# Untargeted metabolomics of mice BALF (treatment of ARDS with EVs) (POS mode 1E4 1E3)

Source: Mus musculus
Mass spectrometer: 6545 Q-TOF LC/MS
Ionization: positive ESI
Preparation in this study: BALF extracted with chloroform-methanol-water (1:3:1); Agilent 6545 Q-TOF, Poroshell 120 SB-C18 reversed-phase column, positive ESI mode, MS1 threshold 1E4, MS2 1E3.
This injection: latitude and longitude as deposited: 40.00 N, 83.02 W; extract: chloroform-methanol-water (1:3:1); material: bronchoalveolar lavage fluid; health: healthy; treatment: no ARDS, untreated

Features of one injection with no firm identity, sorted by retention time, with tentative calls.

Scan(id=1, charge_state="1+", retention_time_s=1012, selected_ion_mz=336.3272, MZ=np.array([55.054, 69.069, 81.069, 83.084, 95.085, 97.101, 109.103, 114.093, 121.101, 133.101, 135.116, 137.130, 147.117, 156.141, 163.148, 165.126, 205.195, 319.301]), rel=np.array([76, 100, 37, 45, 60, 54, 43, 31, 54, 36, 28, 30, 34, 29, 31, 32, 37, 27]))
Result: Ion formula C22H42NO+; adduct and structure open.

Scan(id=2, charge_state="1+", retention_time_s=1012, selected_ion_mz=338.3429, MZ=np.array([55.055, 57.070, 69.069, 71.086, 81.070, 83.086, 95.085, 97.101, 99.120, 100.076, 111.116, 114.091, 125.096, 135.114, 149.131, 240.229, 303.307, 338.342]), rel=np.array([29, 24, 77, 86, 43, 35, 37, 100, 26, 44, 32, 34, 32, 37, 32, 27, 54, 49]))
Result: Likely the lipid FA 22:1 amide (C22H43NO, [M+H]+).
Peaks:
55.055 C4H7+
57.070 C4H9+
69.069 C5H9+
71.086 C5H11+
81.070 C6H9+
83.086 C6H11+
95.085 C7H11+
97.101 C7H13+
100.076 C5H10NO+
111.116 C8H15+
114.091 C6H12NO+
125.096 C8H13O+
338.342 C22H44NO+ (precursor)

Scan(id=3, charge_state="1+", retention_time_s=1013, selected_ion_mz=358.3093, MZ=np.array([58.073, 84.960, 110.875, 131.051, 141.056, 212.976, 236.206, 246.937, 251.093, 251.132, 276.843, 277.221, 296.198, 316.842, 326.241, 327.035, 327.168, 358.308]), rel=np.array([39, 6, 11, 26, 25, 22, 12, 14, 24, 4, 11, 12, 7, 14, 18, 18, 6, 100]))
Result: Ion formula C22H41NNaO+; adduct and structure open. Another ion of the same compound would help confirm this. Some main peaks are unassigned, so the spectrum may be mixed.

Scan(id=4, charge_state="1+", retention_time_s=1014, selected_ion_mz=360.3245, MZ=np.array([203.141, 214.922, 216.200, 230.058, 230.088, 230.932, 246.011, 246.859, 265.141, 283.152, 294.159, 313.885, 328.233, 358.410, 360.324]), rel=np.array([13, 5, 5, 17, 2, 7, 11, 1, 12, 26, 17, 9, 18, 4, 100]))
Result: Ion formula C22H43NNaO+; adduct and structure open. Another ion of the same compound would help confirm this.

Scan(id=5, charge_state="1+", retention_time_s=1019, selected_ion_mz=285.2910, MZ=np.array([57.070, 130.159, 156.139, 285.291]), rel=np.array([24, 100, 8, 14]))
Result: [M+H]+ of C17H36N2O, probably 1,1,3,3-Tetrabutylurea, CCCCN(CCCC)C(O)=[N+](CCCC)CCCC.
Peaks:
57.070 C4H9+
130.159 C8H20N+
156.139 C9H18NO+
285.291 C17H37N2O+ (precursor)
Ranked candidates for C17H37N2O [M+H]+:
1,1,3,3-Tetrabutylurea, CCCCN(CCCC)C(O)=[N+](CCCC)CCCC 0.72
none of these 0.28

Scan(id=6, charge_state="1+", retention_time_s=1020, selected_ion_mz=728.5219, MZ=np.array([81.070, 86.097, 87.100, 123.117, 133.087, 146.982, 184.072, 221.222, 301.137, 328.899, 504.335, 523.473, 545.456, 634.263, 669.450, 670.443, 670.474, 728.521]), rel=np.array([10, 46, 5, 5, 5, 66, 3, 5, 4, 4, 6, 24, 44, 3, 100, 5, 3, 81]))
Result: Ion C38H76NNaO8P+, likely [M+Na]+ of C38H76NO8P; structure open.
Peaks:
81.070 C6H9+
86.097 C5H12N+
123.117 C9H15+
146.982 C2H5NaO4P+
523.473 C33H63O4+
669.450 C35H67NaO8P+ (C3H9N lost)
670.443 C34H66NNaO8P+ (C4H10 lost)
728.521 C38H76NNaO8P+ (precursor)

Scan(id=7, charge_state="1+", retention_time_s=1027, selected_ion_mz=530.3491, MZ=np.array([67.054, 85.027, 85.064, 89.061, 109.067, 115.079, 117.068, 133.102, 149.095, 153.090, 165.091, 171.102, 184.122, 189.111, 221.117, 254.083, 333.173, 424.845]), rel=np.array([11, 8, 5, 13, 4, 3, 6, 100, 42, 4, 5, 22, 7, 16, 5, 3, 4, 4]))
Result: Ion formula C31H48NO6+; adduct and structure open. This scan alone may not settle the call.

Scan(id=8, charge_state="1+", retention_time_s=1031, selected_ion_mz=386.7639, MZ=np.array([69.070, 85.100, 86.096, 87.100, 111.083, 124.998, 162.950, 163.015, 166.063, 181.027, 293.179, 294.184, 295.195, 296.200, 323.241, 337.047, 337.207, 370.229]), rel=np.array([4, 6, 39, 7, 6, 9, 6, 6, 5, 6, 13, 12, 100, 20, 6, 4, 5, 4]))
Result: No confident formula. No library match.

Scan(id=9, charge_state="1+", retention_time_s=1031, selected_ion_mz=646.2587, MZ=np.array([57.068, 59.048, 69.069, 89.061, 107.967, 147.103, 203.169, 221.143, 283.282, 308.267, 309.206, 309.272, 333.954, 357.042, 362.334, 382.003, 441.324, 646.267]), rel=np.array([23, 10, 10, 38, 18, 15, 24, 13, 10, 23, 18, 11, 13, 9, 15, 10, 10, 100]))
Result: No confident formula. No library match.

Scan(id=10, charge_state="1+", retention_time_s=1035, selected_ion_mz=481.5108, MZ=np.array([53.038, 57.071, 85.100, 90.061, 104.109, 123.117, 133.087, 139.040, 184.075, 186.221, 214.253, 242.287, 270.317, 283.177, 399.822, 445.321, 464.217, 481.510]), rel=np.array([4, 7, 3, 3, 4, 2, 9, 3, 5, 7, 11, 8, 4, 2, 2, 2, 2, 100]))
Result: No confident formula. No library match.

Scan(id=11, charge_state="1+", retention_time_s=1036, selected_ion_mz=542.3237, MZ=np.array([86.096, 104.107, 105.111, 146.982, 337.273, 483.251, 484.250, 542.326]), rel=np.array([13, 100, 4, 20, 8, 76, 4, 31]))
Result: Ion C26H50NNaO7P+, likely [M+Na]+ of C26H50NO7P; structure open.
Peaks:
86.096 C5H12N+
104.107 C5H14NO+
146.982 C2H5NaO4P+
483.251 C23H41NaO7P+ (C3H9N lost)
542.326 C26H50NNaO7P+ (precursor)

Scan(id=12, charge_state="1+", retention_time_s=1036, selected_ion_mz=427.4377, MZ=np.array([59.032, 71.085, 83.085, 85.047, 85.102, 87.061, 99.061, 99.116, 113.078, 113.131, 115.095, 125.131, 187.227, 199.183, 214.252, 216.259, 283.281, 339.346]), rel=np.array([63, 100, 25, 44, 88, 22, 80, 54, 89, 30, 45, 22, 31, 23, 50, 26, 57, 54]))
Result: No confident formula. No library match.

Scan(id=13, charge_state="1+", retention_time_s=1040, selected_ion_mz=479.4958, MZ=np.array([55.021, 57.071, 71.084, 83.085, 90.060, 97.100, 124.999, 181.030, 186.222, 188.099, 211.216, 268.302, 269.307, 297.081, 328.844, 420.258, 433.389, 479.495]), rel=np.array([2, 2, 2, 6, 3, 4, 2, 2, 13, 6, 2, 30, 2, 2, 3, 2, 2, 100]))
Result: Best ion formula, uncertain: C31H63N2O+. This scan alone may not settle the call.

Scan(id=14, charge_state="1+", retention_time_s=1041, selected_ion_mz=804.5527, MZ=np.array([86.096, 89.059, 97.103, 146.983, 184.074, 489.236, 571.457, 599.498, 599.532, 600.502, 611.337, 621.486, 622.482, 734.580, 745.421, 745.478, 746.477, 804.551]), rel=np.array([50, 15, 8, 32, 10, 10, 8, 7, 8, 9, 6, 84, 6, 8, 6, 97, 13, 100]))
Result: Ion C44H80NNaO8P+, likely [M+Na]+ of C44H80NO8P; structure open.
Peaks:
86.096 C5H12N+
489.236 C25H39NaO6P+
745.478 C41H71NaO8P+ (C3H9N lost)
804.551 C44H80NNaO8P+ (precursor)

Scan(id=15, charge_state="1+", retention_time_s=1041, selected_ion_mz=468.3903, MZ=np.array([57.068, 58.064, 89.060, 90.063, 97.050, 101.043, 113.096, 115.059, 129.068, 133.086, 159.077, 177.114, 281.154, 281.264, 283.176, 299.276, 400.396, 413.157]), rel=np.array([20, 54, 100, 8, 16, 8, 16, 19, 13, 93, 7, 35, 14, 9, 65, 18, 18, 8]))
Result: Best ion formula, uncertain: C24H54NO7+. This scan alone may not settle the call.
Peaks:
113.096 C7H13O+
283.176 C12H27O7+
